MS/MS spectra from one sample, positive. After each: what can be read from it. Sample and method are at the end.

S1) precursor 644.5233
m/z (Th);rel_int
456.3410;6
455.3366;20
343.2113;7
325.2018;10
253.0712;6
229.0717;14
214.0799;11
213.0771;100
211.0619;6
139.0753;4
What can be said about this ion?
C40H70NO5+; most likely C40H66O5 as [M+NH4]+. No structure assigned. This scan alone may not settle the call. tR 17.0 min.
Peak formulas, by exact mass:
- 139.0753: C8H11O2+
- 213.0771: C10H13O5+
- 325.2018: C18H29O5+

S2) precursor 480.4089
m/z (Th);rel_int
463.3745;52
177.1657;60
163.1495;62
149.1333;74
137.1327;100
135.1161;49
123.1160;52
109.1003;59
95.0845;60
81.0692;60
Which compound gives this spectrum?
By mass alone: 163.1495 C12H19+, 149.1333 C11H17+, 137.1327 C10H17+. tR 17.0 min.

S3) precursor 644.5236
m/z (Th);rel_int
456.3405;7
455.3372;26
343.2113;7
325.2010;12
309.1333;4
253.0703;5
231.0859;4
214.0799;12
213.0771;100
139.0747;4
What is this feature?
Ion formula probably C40H70NO5+. This scan alone may not settle the call. tR 17.0 min.
Peak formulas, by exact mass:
- 213.0771: C10H13O5+
- 325.2010: C18H29O5+

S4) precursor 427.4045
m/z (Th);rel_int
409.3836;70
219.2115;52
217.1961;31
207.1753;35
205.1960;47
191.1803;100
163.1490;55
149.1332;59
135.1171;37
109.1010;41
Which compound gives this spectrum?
By mass alone: 163.1490 C12H19+, 149.1332 C11H17+, 135.1171 C10H15+. tR 17.0 min.

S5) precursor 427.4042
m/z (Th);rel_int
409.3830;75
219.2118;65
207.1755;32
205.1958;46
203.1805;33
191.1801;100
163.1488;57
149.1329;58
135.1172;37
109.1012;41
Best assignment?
By mass alone: 163.1488 C12H19+, 149.1329 C11H17+, 135.1172 C10H15+. tR 17.1 min.

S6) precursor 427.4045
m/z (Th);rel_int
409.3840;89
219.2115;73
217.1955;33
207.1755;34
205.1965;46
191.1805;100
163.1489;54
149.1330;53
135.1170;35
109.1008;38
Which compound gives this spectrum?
By mass alone: 163.1489 C12H19+, 149.1330 C11H17+. tR 17.1 min.

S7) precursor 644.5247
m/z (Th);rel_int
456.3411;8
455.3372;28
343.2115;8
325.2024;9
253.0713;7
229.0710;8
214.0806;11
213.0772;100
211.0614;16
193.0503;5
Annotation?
Composition C40H70NO5+; not identified further. This scan alone may not settle the call. tR 17.1 min.
Peak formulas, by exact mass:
- 193.0503: C10H9O4+
- 211.0614: C10H11O5+
- 213.0772: C10H13O5+
- 325.2024: C18H29O5+

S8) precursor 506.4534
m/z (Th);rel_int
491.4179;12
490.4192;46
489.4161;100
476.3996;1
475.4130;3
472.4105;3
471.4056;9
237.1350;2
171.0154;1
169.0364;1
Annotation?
Ranked ion formulas (unconfirmed): C32H60NO3+, score 0.27. tR 17.1 min.

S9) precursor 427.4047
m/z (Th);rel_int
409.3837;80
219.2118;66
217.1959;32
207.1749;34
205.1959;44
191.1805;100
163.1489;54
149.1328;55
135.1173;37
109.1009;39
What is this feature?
By mass alone: 163.1489 C12H19+, 149.1328 C11H17+, 135.1173 C10H15+. tR 17.1 min.

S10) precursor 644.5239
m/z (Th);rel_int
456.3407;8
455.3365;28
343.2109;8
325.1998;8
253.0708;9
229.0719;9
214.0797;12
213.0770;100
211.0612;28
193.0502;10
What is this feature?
Ion formula probably C40H70NO5+. This scan alone may not settle the call. tR 17.1 min.
Peak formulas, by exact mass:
- 193.0502: C10H9O4+
- 211.0612: C10H11O5+
- 213.0770: C10H13O5+
- 325.1998: C18H29O5+

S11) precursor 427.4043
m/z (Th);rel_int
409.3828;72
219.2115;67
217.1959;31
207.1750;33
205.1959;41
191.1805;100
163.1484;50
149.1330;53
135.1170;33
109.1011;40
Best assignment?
By mass alone: 163.1484 C12H19+, 149.1330 C11H17+, 135.1170 C10H15+. tR 17.1 min.

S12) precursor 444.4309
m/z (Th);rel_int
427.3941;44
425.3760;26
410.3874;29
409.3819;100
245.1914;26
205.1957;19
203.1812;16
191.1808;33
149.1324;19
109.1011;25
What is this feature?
Unassigned. tR 17.1 min.

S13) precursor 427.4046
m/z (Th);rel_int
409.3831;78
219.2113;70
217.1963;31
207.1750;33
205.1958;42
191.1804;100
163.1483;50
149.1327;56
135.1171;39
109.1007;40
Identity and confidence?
By mass alone: 149.1327 C11H17+, 135.1171 C10H15+. tR 17.1 min.

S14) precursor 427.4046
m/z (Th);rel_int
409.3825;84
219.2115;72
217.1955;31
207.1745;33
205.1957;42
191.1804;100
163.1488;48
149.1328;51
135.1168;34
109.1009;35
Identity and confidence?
By mass alone: 163.1488 C12H19+, 149.1328 C11H17+. tR 17.1 min.

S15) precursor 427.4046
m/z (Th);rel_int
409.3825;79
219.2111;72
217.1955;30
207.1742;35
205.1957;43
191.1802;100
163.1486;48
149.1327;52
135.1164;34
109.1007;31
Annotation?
By mass alone: 163.1486 C12H19+, 149.1327 C11H17+. tR 17.1 min.

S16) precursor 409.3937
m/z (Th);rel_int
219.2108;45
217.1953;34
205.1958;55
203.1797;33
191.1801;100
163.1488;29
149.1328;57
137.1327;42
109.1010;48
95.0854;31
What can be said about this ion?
By mass alone: 163.1488 C12H19+, 149.1328 C11H17+. tR 17.2 min.

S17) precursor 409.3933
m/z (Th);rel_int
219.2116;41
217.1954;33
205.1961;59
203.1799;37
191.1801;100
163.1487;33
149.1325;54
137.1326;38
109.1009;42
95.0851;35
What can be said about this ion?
By mass alone: 163.1487 C12H19+. tR 17.2 min.

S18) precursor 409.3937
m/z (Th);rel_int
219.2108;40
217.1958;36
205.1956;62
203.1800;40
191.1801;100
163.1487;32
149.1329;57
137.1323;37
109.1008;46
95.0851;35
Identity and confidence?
By mass alone: 163.1487 C12H19+, 149.1329 C11H17+. tR 17.2 min.

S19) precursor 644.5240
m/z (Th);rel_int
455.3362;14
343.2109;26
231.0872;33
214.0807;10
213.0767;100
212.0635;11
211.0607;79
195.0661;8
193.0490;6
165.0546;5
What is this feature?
Ion formula probably C40H70NO5+. This scan alone may not settle the call. tR 17.2 min.
Peak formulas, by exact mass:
- 165.0546: C9H9O3+
- 193.0490: C10H9O4+
- 195.0661: C10H11O4+
- 211.0607: C10H11O5+
- 213.0767: C10H13O5+

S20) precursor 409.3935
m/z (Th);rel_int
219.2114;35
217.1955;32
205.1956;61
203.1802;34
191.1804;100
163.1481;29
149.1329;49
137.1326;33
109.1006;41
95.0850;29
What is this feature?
By mass alone: 149.1329 C11H17+. tR 17.2 min.

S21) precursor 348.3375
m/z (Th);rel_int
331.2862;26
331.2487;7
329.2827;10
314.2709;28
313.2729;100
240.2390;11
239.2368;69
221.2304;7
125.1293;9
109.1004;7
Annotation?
Ranked ion formulas (unconfirmed): C22H42N3+, score 0.11. tR 17.2 min.

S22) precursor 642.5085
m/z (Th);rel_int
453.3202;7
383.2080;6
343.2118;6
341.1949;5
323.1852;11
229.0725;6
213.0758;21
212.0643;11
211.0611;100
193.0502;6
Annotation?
Ion formula probably C40H68NO5+. This scan alone may not settle the call. tR 17.2 min.
Peak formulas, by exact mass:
- 193.0502: C10H9O4+
- 211.0611: C10H11O5+
- 213.0758: C10H13O5+
- 323.1852: C18H27O5+

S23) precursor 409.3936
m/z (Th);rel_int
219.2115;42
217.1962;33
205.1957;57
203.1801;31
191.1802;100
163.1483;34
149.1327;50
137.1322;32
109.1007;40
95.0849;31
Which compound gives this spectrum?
By mass alone: 149.1327 C11H17+. tR 17.2 min.

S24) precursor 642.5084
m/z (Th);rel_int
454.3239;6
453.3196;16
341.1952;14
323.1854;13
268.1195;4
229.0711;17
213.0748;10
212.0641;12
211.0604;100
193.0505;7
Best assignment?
Ion formula probably C40H68NO5+. This scan alone may not settle the call. tR 17.3 min.
Peak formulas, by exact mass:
- 193.0505: C10H9O4+
- 211.0604: C10H11O5+
- 213.0748: C10H13O5+
- 323.1854: C18H27O5+

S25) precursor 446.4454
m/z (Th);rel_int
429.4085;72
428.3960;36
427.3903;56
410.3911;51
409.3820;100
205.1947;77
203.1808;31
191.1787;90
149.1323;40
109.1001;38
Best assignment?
Not annotated. tR 17.3 min.

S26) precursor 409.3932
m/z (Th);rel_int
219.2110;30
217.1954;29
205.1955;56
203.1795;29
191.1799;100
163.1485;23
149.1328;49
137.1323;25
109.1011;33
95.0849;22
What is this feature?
By mass alone: 163.1485 C12H19+, 149.1328 C11H17+. tR 17.3 min.

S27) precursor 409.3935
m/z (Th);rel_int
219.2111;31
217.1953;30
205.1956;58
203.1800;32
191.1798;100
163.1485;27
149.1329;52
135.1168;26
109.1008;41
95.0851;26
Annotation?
By mass alone: 163.1485 C12H19+, 149.1329 C11H17+. tR 17.3 min.

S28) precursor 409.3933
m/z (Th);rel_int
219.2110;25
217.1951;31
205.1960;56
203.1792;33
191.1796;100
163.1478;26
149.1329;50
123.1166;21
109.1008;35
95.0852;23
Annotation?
By mass alone: 149.1329 C11H17+. tR 17.3 min.

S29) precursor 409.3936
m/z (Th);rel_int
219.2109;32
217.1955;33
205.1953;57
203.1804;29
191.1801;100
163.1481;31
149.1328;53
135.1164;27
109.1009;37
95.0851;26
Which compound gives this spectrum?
By mass alone: 149.1328 C11H17+. tR 17.4 min.

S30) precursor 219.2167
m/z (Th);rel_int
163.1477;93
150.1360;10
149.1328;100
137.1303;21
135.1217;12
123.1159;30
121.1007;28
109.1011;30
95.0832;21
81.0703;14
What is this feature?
Unassigned. tR 17.4 min.

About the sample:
Source: Euphorbia horrida
Acquired on: Maxis II q-TOF
Preparation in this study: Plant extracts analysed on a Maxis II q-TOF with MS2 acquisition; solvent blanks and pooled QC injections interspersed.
This injection: material: stem
Project: Various plant parts
